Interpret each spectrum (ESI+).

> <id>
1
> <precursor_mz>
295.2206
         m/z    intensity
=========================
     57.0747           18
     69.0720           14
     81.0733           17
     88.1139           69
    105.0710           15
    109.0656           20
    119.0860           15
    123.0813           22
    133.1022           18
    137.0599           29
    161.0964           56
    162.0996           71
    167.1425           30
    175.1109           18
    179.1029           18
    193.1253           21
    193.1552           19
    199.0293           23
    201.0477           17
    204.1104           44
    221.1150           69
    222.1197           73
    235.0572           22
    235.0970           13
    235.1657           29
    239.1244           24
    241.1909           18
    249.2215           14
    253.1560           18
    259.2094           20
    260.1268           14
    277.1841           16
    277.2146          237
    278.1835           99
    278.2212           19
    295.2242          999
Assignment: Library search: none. No formula scored well. By mass alone: 119.0860 C9H11+. It comes off at 11.4 min.

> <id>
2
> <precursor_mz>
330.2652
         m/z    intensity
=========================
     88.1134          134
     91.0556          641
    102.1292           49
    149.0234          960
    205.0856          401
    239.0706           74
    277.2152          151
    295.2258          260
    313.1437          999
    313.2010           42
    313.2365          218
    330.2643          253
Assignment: Ion formula C18H36NO4+; adduct and structure open. It comes off at 11.8 min.

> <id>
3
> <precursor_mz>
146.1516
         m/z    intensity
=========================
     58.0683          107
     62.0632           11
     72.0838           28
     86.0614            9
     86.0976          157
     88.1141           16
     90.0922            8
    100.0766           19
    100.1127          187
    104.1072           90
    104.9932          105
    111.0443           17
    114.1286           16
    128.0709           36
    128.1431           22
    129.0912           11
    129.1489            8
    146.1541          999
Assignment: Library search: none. No formula scored well. By mass alone: 128.1431 C8H18N+, 100.1127 C6H14N+. It comes off at 11.9 min.

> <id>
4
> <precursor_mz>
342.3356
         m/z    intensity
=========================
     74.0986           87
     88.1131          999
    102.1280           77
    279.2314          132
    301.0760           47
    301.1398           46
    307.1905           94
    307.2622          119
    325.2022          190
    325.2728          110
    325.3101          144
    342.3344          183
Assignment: Best ion formula, uncertain: C21H44NO2+. It comes off at 9.5 min.

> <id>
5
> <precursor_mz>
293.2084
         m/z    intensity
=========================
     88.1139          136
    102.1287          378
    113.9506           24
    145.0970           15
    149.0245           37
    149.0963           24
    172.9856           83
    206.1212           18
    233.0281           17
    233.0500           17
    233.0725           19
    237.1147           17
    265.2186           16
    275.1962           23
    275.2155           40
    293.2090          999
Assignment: Ion formula C16H30NaO3+; adduct and structure open. This ion alone may not settle the call. It comes off at 9.6 min.

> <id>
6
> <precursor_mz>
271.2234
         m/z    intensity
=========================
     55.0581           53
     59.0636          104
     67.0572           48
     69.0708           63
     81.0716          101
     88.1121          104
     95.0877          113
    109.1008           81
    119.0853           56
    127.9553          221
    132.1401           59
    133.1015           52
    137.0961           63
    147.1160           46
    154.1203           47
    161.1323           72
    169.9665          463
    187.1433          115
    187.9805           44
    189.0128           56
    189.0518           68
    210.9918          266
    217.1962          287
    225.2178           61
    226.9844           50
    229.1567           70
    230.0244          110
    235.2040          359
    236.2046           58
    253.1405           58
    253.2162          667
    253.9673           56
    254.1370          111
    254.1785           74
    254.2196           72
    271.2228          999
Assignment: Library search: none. No formula scored well. It comes off at 11.4 min.

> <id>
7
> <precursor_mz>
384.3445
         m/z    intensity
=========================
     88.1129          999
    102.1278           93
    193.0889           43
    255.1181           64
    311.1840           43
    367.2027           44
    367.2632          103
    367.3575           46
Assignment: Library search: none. Candidate ion formulas, none certain: C23H46NO3+ 0.26. By mass alone: 102.1278 C6H16N+, 88.1129 C5H14N+. It comes off at 9.4 min.

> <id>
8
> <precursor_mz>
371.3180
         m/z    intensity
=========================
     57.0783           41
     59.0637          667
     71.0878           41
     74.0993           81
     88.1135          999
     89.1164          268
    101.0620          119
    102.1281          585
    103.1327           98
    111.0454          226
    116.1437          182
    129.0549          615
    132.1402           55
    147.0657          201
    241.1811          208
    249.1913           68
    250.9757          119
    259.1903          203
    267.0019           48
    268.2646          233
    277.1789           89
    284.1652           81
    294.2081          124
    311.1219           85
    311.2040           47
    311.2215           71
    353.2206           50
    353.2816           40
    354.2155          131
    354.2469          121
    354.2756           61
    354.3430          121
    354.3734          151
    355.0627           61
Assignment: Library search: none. No formula scored well. By mass alone: 129.0549 C6H9O3+, 116.1437 C7H18N+, 102.1281 C6H16N+. It comes off at 10.8 min.

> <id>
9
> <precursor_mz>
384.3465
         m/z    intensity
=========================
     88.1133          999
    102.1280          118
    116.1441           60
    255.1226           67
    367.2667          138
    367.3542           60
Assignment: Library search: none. No formula scored well. By mass alone: 116.1441 C7H18N+, 102.1280 C6H16N+. It comes off at 11.6 min.

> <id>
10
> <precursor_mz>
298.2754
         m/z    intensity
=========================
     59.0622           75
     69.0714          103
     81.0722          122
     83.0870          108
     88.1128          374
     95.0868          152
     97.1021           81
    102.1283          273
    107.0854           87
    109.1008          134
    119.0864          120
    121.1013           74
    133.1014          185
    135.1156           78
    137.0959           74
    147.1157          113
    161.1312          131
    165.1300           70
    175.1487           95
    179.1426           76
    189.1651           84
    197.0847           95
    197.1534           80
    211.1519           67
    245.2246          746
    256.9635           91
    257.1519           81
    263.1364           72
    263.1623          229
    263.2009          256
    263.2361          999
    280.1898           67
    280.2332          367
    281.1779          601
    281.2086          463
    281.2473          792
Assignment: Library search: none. Candidate ion formulas, none certain: C18H36NO2+ 0.69. Assuming C18H36NO2+: assigned ions: 281.2473 C18H33O2+, 263.2361 C18H31O+, 245.2246 C18H29+, 197.1534 C12H21O2+, 161.1312 C12H17+, 147.1157 C11H15+, 137.0959 C9H13O+, 133.1014 C10H13+, 121.1013 C9H13+, 109.1008 C8H13+, 107.0854 C8H11+, 102.1283 C6H16N+, 88.1128 C5H14N+. Losses from the precursor: NH3 to 281.2473. It comes off at 12.2 min.

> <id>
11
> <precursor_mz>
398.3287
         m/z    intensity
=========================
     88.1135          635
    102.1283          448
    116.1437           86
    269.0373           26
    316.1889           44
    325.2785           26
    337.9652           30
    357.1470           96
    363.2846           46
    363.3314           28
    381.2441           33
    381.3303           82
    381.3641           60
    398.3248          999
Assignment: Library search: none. No formula scored well. By mass alone: 116.1437 C7H18N+, 102.1283 C6H16N+. It comes off at 11.9 min.

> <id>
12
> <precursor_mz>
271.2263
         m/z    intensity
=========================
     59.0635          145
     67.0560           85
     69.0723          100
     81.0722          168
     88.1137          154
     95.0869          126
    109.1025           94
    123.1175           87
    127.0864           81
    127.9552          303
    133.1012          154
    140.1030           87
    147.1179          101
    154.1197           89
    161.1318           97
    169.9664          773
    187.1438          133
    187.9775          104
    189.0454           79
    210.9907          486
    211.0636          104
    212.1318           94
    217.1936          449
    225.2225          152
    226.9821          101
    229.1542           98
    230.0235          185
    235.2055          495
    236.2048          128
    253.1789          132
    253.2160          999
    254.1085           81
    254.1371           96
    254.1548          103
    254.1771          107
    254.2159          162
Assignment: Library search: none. No formula scored well. Losses from the precursor: H2O to 253.2160, 2 H2O to 235.2055, 3 H2O to 217.1936. By mass alone: 123.1175 C9H15+. It comes off at 14.0 min.

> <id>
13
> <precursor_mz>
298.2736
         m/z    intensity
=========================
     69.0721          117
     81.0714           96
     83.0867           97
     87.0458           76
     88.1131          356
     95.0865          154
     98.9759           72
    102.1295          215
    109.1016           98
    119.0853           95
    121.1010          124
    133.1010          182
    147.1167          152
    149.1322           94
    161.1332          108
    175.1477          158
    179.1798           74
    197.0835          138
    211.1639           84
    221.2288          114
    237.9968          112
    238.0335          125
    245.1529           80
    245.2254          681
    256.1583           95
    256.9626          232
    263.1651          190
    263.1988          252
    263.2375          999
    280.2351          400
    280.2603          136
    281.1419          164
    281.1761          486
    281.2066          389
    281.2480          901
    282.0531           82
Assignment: Likely formula C18H32O2 ([M+NH4]+, ion C18H36NO2+). It comes off at 16.8 min.

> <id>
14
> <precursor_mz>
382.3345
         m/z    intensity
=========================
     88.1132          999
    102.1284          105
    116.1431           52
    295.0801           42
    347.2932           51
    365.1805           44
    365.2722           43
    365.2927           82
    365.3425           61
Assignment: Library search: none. No formula scored well. By mass alone: 116.1431 C7H18N+, 102.1284 C6H16N+. It comes off at 14.3 min.

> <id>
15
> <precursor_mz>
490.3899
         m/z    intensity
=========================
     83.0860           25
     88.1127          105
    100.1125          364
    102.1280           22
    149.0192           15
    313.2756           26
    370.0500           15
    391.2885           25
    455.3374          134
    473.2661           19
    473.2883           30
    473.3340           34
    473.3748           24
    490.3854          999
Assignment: Likely formula C30H51NO4 ([M+H]+, ion C30H52NO4+). Confidence 0.79. It comes off at 14.8 min.
Assigned peaks: m/z 490.3854 precursor; m/z 102.1280 C6H16N+; m/z 100.1125 C6H14N+; m/z 88.1127 C5H14N+; m/z 83.0860 C6H11+

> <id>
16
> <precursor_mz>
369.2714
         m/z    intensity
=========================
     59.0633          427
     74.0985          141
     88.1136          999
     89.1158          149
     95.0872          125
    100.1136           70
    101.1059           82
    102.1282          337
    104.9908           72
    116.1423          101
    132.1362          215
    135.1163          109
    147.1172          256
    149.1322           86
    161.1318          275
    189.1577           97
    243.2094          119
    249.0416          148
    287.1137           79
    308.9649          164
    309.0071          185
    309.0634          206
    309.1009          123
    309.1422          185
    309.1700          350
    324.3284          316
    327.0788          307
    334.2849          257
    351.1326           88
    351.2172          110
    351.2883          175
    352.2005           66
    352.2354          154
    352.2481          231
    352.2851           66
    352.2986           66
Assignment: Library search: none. No formula scored well. By mass alone: 161.1318 C12H17+, 149.1322 C11H17+, 147.1172 C11H15+, 135.1163 C10H15+, 116.1423 C7H18N+, 102.1282 C6H16N+. It comes off at 11.5 min.

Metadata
Sample metadata: run type: standard; material: standard lipid mix
Dataset: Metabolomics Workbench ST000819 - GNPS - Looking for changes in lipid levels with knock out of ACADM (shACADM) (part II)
